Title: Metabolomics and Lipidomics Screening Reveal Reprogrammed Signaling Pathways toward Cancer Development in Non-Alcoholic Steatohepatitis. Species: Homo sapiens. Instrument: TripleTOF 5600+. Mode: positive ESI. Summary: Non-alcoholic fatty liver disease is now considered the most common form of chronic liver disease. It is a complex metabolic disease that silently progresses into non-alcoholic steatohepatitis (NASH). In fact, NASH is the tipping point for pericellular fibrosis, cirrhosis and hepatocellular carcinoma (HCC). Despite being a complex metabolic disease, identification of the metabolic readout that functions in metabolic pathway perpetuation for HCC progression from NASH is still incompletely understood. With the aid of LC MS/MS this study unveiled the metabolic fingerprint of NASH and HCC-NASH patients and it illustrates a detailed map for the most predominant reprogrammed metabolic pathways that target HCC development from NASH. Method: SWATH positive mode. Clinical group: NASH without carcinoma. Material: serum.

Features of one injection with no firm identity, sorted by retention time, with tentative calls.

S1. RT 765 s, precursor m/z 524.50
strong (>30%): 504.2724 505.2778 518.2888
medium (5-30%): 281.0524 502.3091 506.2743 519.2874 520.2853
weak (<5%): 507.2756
Reads as siloxane background ion. This scan alone may not settle the call.

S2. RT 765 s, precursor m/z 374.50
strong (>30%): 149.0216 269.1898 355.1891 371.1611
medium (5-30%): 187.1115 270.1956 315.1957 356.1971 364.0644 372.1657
Reads as siloxane background ion. This scan alone may not settle the call.

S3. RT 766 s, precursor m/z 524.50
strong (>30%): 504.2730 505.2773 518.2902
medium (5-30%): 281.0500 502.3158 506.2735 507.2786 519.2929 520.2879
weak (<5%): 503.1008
Reads as siloxane background ion. This scan alone may not settle the call.

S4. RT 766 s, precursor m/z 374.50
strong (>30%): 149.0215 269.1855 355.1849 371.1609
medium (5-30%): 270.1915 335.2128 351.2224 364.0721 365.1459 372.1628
Reads as siloxane background ion. This scan alone may not settle the call.

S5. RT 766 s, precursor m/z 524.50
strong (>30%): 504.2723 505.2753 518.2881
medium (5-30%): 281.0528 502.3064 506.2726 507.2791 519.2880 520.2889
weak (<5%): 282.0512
Reads as siloxane background ion. This scan alone may not settle the call.

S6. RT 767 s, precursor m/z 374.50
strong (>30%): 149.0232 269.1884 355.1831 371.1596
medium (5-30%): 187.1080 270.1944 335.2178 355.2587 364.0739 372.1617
Reads as siloxane background ion. This scan alone may not settle the call.

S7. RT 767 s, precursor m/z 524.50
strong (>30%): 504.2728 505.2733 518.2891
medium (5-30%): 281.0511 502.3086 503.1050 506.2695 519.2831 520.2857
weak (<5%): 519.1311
Reads as siloxane background ion. This scan alone may not settle the call.

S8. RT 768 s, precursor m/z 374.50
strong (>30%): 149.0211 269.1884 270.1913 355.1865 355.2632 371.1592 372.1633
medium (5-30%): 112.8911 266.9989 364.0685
Reads as siloxane background ion. This scan alone may not settle the call.
